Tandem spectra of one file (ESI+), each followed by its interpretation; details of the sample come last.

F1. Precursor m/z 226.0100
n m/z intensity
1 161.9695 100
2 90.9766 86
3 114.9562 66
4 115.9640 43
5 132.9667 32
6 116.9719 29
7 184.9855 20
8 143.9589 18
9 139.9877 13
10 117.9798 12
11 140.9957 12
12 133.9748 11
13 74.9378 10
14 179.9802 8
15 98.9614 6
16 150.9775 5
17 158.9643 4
Reads as inorganic or metal-containing ion. RT = 10.1 min

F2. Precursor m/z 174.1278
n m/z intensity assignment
1 174.1275 100 C12H16N+ (precursor)
2 132.0809 20 C9H10N+ (C3H6 lost)
3 118.9675 10
4 158.0714 5
5 148.0875 3
6 133.0761 3
7 81.0698 2 C6H9+ (C6H7N lost)
Tentatively 2,2,4-Trimethyl-1,2-dihydroquinoline, CC1=CC(C)(C)Nc2ccccc21 (C12H15N, [M+H]+). RT = 10.2 min.
Possible structures for C12H15N [M+H]+ (probability): 2,2,4-Trimethyl-1,2-dihydroquinoline, CC1=CC(C)(C)Nc2ccccc21, p=57% | something else, p=43%

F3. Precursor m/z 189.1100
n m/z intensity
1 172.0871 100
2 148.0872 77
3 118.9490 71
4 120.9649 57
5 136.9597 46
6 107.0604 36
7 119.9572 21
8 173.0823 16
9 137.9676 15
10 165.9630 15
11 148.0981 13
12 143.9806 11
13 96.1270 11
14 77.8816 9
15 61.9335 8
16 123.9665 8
By mass alone: 107.0604 C6H7N2+. RT = 10.2 min

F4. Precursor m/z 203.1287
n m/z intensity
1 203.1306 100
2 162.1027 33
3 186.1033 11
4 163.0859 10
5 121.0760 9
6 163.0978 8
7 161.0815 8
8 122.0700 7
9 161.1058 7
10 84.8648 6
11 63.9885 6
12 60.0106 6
Precursor loses NH3 to 186.1033, C3H6 to 161.0815. By mass alone: 163.0978 C8H11N4+, 162.1027 C9H12N3+, 121.0760 C7H9N2+. RT = 10.2 min

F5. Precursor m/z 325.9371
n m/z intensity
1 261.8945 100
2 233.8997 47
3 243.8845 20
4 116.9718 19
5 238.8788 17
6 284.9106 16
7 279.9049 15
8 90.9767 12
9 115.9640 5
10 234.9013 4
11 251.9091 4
Reads as inorganic or metal-containing ion. RT = 10.2 min

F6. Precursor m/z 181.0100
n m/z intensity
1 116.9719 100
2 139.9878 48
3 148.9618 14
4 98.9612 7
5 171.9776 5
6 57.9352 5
Reads as inorganic or metal-containing ion. RT = 10.2 min

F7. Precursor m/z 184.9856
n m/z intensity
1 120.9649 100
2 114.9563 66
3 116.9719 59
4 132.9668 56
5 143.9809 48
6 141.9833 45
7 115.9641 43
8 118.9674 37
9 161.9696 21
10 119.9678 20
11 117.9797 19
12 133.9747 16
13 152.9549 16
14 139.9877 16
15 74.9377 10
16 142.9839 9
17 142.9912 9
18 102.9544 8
Reads as inorganic or metal-containing ion. RT = 10.3 min

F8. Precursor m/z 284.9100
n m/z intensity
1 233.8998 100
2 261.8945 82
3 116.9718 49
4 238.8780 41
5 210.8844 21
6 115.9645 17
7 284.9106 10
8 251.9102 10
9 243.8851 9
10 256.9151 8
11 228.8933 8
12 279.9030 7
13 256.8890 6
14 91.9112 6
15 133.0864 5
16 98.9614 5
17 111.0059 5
Reads as inorganic or metal-containing ion. RT = 10.3 min

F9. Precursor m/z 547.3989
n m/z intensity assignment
1 305.1377 100 C17H21O5+
2 193.0130 90 C9H5O5+
3 71.0858 42 C5H11+
4 57.0703 27 C4H9+
5 113.1325 13 C8H17+
6 306.1411 6
Ion C33H55O6+, likely [M+H]+ of C33H54O6; structure open. Class: Benzene and substituted derivatives. RT = 10.3 min.
Possible structures for C33H54O6 [M+H]+ (probability): Tris(2-ethylhexyl)trimellitate, CCCCC(CC)COC(=O)c1ccc(C(=O)OCC(CC)CCCC)c(C(=O)OCC(CC)CCCC)c1, p=30% | tris(6-methylheptyl) benzene-1,2,4-tricarboxylate, CC(C)CCCCCOC(=O)c1ccc(C(=O)OCCCCCC(C)C)c(C(=O)OCCCCCC(C)C)c1, p=12% | trioctyl benzene-1,2,4-tricarboxylate, CCCCCCCCOC(=O)c1ccc(C(=O)OCCCCCCCC)c(C(=O)OCCCCCCCC)c1, p=11% | tris(2-ethylhexyl) benzene-1,2,3-tricarboxylate, CCCCC(CC)COC(=O)c1cccc(C(=O)OCC(CC)CCCC)c1C(=O)OCC(CC)CCCC, p=4% | tris(6-methylheptyl) benzene-1,2,3-tricarboxylate, CC(C)CCCCCOC(=O)c1cccc(C(=O)OCCCCCC(C)C)c1C(=O)OCCCCCC(C)C, p=4% | something else, p=39%

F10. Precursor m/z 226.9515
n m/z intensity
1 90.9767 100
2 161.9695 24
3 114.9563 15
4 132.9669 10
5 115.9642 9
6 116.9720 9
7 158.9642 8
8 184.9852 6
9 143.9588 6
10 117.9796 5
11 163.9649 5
Reads as inorganic or metal-containing ion. RT = 10.3 min

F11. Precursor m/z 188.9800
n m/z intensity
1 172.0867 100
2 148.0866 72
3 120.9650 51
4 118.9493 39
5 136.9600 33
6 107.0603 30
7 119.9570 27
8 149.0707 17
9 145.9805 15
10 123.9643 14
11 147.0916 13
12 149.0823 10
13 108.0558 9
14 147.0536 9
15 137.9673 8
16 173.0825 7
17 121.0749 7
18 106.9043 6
Not annotated. RT = 10.3 min

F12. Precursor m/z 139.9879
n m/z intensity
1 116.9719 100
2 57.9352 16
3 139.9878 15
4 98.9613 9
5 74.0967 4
Reads as inorganic or metal-containing ion. This scan alone may not settle the call. RT = 10.3 min

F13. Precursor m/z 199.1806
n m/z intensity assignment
1 90.9767 100
2 74.0967 82 C4H12N+
3 158.1540 70 C9H20NO+ (C2H3N lost)
4 91.0543 40 C7H7+
5 181.1154 39
6 199.1803 31 C11H23N2O+ (precursor)
7 92.0576 28
8 100.0758 26 C5H10NO+ (C6H13N lost)
9 117.9594 16
10 115.9643 11
11 135.9701 9
12 102.0913 8 C5H12NO+ (C6H11N lost)
13 169.0794 7
Ion formula probably C11H23N2O+. RT = 10.4 min

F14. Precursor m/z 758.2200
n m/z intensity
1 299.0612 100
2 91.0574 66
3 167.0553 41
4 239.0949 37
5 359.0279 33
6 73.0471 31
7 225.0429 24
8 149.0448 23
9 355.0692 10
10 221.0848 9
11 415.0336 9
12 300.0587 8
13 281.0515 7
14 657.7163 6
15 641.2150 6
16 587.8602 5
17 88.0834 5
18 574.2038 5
Reads as siloxane background ion. RT = 10.4 min

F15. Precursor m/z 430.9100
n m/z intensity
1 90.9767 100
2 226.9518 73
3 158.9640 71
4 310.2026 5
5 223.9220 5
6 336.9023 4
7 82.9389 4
Reads as inorganic or metal-containing ion. RT = 10.4 min

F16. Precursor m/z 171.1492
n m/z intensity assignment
1 171.1492 100 C9H19N2O+ (precursor)
2 89.0710 74 C3H9N2O+ (C6H10 lost)
3 72.0447 52 C3H6NO+ (C6H13N lost)
4 130.1590 25
5 83.0856 13 C6H11+ (C3H8N2O lost)
6 116.9719 5
7 130.0610 5
8 57.0703 5 C4H9+
Tentatively 3-Cyclohexyl-1,1-dimethylurea, CN(C)C(=O)NC1CCCCC1 (C9H18N2O, [M+H]+). RT = 10.4 min.
Possible structures for C9H18N2O [M+H]+ (probability): 3-Cyclohexyl-1,1-dimethylurea, CN(C)C(=O)NC1CCCCC1, p=54% | something else, p=46%

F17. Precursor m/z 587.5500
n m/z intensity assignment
1 587.5480 100 C36H72N2NaO2+ (precursor)
2 59.0496 44 C3H7O+
3 99.9555 7
4 367.3805 7
5 117.0910 7 C6H13O2+
6 57.0341 6 C3H5O+
7 69.9346 6
8 52.8974 5
9 58.8903 5
Tentatively N-[2-(hexadecanoylamino)ethyl]octadecanamide, CCCCCCCCCCCCCCCCCC(=O)NCCNC(=O)CCCCCCCCCCCCCCC or a related isomer (C36H72N2O2, [M+Na]+). Another ion of the same compound would help confirm this. RT = 10.4 min

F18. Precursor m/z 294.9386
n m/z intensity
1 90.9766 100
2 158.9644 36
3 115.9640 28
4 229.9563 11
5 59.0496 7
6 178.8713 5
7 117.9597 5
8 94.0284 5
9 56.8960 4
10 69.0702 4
Reads as inorganic or metal-containing ion. RT = 10.4 min

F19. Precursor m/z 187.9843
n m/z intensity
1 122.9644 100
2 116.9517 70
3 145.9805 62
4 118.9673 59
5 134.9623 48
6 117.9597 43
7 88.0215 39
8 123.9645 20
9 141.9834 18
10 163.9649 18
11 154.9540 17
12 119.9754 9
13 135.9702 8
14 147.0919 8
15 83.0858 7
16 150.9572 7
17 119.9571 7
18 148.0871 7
Reads as inorganic or metal-containing ion. RT = 10.4 min

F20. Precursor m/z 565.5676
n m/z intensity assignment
1 310.3092 100 C20H40NO+
2 282.2786 95 C18H36NO+
3 281.2941 38 C18H37N2+
4 309.3272 35 C20H41N2+
5 327.3374 21 C20H43N2O+
6 299.3050 19 C18H39N2O+
7 311.3131 6
8 283.2817 5
9 440.8787 5
Likely N-[2-(hexadecanoylamino)ethyl]octadecanamide, CCCCCCCCCCCCCCCCCC(=O)NCCNC(=O)CCCCCCCCCCCCCCC or a close isomer (C36H72N2O2, [M+H]+). Class: Fatty Acyls. RT = 10.5 min.
Possible structures for C36H72N2O2 [M+H]+ (probability): N-[2-(hexadecanoylamino)ethyl]octadecanamide, CCCCCCCCCCCCCCCCCC(=O)NCCNC(=O)CCCCCCCCCCCCCCC, p=73% | something else, p=27%

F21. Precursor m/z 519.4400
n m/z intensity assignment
1 519.4381 100 C33H59O4+ (precursor)
2 177.0553 60 C10H9O3+
3 177.0128 7
4 117.9580 7
Ion formula probably C33H59O4+. RT = 10.5 min

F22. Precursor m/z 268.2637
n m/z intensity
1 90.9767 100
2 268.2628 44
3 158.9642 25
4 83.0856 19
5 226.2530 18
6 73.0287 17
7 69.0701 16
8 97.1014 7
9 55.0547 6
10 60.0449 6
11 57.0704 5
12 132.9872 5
Ion formula probably C17H34NO+. This spectrum alone may not be enough to confirm it. Much of the strong signal is not assigned to this ion. RT = 10.5 min

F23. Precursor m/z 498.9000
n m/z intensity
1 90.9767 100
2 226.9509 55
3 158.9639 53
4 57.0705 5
Likely salt cluster ion: C7H3O10F6Na6+. RT = 10.5 min

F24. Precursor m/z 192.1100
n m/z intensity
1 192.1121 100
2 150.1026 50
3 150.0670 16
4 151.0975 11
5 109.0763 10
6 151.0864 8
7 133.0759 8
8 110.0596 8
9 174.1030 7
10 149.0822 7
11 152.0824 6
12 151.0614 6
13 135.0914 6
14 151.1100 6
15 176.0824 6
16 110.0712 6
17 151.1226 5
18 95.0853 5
By mass alone: 150.1026 C8H12N3+, 149.0822 C7H9N4+, 110.0712 C5H8N3+, 109.0763 C6H9N2+, 95.0853 C7H11+. RT = 10.5 min

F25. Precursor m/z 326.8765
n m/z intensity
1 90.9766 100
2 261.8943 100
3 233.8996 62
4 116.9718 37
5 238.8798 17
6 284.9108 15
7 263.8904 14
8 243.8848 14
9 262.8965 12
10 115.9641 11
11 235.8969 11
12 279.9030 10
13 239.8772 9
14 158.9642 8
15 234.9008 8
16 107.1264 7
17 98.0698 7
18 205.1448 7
Reads as inorganic or metal-containing ion. RT = 10.6 min

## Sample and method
Sample origin: Escherichia coli
Instrument: Q Exactive
Preparation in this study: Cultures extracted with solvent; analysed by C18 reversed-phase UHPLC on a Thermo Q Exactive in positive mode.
Method: C18 RP-UHPLC positive, Q Exactive
Title: cheese cultures - Jan 2018
